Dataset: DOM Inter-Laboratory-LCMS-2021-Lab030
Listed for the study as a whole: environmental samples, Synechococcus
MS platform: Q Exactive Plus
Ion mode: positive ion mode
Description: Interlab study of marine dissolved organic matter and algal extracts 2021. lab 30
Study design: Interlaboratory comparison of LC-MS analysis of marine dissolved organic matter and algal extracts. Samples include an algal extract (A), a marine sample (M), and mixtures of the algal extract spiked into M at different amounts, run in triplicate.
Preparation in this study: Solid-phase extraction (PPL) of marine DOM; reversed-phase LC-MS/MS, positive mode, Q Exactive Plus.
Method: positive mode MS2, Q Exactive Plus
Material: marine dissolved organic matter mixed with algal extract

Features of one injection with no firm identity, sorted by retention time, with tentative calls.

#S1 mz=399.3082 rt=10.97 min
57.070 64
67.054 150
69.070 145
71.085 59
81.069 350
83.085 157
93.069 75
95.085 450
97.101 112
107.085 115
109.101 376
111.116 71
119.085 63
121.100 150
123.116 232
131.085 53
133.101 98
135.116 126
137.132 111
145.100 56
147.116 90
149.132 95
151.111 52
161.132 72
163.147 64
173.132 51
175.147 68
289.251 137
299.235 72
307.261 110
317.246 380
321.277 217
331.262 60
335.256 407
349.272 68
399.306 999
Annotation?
Likely formula C23H42O5 ([M+H]+, ion C23H43O5+).
Annotated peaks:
57.070: C4H9+
67.054: C5H7+
69.070: C5H9+
71.085: C5H11+
81.069: C6H9+
83.085: C6H11+
93.069: C7H9+
95.085: C7H11+
97.101: C7H13+
107.085: C8H11+
109.101: C8H13+
111.116: C8H15+
119.085: C9H11+
121.100: C9H13+
123.116: C9H15+
131.085: C10H11+
133.101: C10H13+
135.116: C10H15+
137.132: C10H17+
145.100: C11H13+
147.116: C11H15+
149.132: C11H17+
151.111: C10H15O+
161.132: C12H17+
163.147: C12H19+
173.132: C13H17+
175.147: C13H19+
289.251: C20H33O+
299.235: C21H31O+
307.261: C20H35O2+
317.246: C21H33O2+
321.277: C21H37O2+
331.262: C22H35O2+
335.256: C21H35O3+
349.272: C22H37O3+
399.306: C23H43O5+ precursor

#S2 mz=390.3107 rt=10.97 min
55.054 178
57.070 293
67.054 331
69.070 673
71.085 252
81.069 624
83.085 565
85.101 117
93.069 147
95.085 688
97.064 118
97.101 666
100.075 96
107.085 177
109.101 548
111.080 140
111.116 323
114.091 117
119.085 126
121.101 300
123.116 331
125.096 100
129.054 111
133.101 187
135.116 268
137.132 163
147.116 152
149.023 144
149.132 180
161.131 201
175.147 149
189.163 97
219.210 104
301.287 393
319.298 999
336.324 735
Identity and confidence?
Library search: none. No formula scored well. Small ions: 161.131 C12H17+, 149.132 C11H17+, 147.116 C11H15+, 137.132 C10H17+, 135.116 C10H15+, 133.101 C10H13+, 129.054 C6H9O3+, 125.096 C8H13O+, 123.116 C9H15+, 121.101 C9H13+, 119.085 C9H11+, 114.091 C6H12NO+, 111.116 C8H15+, 111.080 C7H11O+, 109.101 C8H13+, 107.085 C8H11+, 100.075 C5H10NO+, 97.101 C7H13+, 97.064 C6H9O+, 95.085 C7H11+, 93.069 C7H9+, 85.101 C6H13+, 83.085 C6H11+, 81.069 C6H9+, 71.085 C5H11+, 69.070 C5H9+, 67.054 C5H7+, 57.070 C4H9+, 55.054 C4H7+.

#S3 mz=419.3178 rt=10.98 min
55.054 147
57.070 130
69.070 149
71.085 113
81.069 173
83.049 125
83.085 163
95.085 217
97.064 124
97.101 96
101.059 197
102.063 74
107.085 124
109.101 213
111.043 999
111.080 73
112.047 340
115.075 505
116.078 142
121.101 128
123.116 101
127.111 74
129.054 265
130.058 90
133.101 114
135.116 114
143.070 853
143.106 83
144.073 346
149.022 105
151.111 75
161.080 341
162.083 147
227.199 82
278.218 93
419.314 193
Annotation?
Best ion formula, uncertain: C22H44NO6+. What was isolated is the M+1 isotope of that ion.

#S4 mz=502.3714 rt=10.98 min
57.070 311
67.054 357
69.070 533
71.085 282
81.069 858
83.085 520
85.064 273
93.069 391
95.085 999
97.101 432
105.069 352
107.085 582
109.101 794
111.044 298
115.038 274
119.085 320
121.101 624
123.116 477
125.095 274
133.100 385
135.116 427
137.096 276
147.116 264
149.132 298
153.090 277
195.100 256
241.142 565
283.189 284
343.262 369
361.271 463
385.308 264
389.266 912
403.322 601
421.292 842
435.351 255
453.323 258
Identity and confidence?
Likely formula C27H48O7 ([M+NH4]+, ion C27H52NO7+).
Annotated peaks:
57.070: C4H9+
67.054: C5H7+
69.070: C5H9+
71.085: C5H11+
81.069: C6H9+
83.085: C6H11+
85.064: C5H9O+
93.069: C7H9+
95.085: C7H11+
97.101: C7H13+
105.069: C8H9+
107.085: C8H11+
109.101: C8H13+
111.044: C6H7O2+
115.038: C5H7O3+
119.085: C9H11+
121.101: C9H13+
123.116: C9H15+
125.095: C8H13O+
133.100: C10H13+
135.116: C10H15+
137.096: C9H13O+
147.116: C11H15+
149.132: C11H17+
153.090: C9H13O2+
195.100: C11H15O3+
241.142: C13H21O4+
283.189: C16H27O4+
385.308: C26H41O2+
389.266: C24H37O4+
421.292: C25H41O5+

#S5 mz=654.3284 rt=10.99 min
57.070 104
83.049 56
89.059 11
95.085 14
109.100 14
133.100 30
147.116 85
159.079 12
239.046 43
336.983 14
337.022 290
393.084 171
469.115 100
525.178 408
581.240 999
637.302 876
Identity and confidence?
Tentatively CC(C)(C)c1ccc(OP2(=O)OCC3(CO2)COP(=O)(Oc2ccc(C(C)(C)C)cc2C(C)(C)C)OC3)c(C(C)(C)C)c1 (C33H50O8P2, [M+NH4]+). Class: Organic phosphoric acids and derivatives.
Annotated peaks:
57.070: C4H9+
83.049: C5H7O+
147.116: C11H15+
239.046: C11H12O4P+
337.022: C11H15O8P2+
393.084: C15H23O8P2+
469.115: C21H27O8P2+
525.178: C25H35O8P2+
581.240: C29H43O8P2+
637.302: C33H51O8P2+
Possible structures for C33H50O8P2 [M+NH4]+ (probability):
CC(C)(C)c1ccc(OP2(=O)OCC3(CO2)COP(=O)(Oc2ccc(C(C)(C)C)cc2C(C)(C)C)OC3)c(C(C)(C)C)c1, p=0.66
not listed, p=0.34

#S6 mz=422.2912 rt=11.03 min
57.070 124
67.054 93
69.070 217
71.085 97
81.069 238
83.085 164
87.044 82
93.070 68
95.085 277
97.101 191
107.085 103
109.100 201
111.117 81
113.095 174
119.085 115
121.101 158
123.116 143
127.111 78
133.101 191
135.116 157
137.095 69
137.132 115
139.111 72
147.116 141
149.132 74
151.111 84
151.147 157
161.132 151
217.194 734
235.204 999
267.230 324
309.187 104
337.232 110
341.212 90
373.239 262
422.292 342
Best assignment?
Likely formula C21H40O5S ([M+NH4]+, ion C21H44NO5S+).
Annotated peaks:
57.070: C4H9+
67.054: C5H7+
69.070: C5H9+
71.085: C5H11+
81.069: C6H9+
83.085: C6H11+
87.044: C4H7O2+
93.070: C7H9+
95.085: C7H11+
97.101: C7H13+
107.085: C8H11+
109.100: C8H13+
111.117: C8H15+
113.095: C7H13O+
119.085: C9H11+
121.101: C9H13+
123.116: C9H15+
127.111: C8H15O+
133.101: C10H13+
135.116: C10H15+
137.095: C9H13O+
137.132: C10H17+
139.111: C9H15O+
147.116: C11H15+
149.132: C11H17+
151.111: C10H15O+
151.147: C11H19+
161.132: C12H17+
217.194: C16H25+
267.230: C17H31O2+
309.187: C18H29O2S+
341.212: C19H33O3S+
373.239: C20H37O4S+
422.292: C21H44NO5S+ precursor

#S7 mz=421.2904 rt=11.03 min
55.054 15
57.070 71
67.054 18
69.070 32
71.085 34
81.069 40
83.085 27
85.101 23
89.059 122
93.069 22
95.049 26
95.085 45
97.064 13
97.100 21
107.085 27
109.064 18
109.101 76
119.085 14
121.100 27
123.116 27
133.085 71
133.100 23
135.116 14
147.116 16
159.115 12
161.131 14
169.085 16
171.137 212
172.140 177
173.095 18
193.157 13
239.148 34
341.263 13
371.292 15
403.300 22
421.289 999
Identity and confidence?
Best ion formula, uncertain: C23H42NaO5+.
Annotated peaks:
55.054: C4H7+
57.070: C4H9+
67.054: C5H7+
69.070: C5H9+
71.085: C5H11+
81.069: C6H9+
83.085: C6H11+
85.101: C6H13+
93.069: C7H9+
95.049: C6H7O+
95.085: C7H11+
97.064: C6H9O+
97.100: C7H13+
107.085: C8H11+
109.064: C7H9O+
109.101: C8H13+
119.085: C9H11+
121.100: C9H13+
123.116: C9H15+
133.100: C10H13+
135.116: C10H15+
147.116: C11H15+
159.115: C12H15+
161.131: C12H17+
169.085: C9H13O3+
171.137: C10H19O2+
173.095: C12H13O+
193.157: C13H21O+
421.289: C23H42NaO5+ precursor

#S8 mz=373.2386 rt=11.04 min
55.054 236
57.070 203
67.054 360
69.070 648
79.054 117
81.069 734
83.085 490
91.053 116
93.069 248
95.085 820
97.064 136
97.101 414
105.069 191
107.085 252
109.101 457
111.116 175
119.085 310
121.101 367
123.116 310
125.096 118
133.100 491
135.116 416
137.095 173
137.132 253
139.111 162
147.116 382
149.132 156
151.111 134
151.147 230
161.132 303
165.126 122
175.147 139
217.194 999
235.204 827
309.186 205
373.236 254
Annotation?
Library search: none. Formula candidates: C20H37O4S+ (score 0.59, explains 100%). Top candidate: [M+H]+ of C20H36O4S. Assuming C20H37O4S+: peaks explained: 309.186 C18H29O2S+, 235.204 C16H27O+, 217.194 C16H25+, 175.147 C13H19+, 165.126 C11H17O+, 161.132 C12H17+, 151.147 C11H19+, 151.111 C10H15O+, 149.132 C11H17+, 147.116 C11H15+, 139.111 C9H15O+, 137.132 C10H17+, 137.095 C9H13O+, 135.116 C10H15+, 133.100 C10H13+, 125.096 C8H13O+, 123.116 C9H15+, 121.101 C9H13+, 119.085 C9H11+, 111.116 C8H15+, 109.101 C8H13+, 107.085 C8H11+, 105.069 C8H9+, 97.101 C7H13+, 97.064 C6H9O+, 95.085 C7H11+, 93.069 C7H9+, 91.053 C7H7+, 83.085 C6H11+, 81.069 C6H9+, 79.054 C6H7+, 69.070 C5H9+, 67.054 C5H7+, 57.070 C4H9+, 55.054 C4H7+.
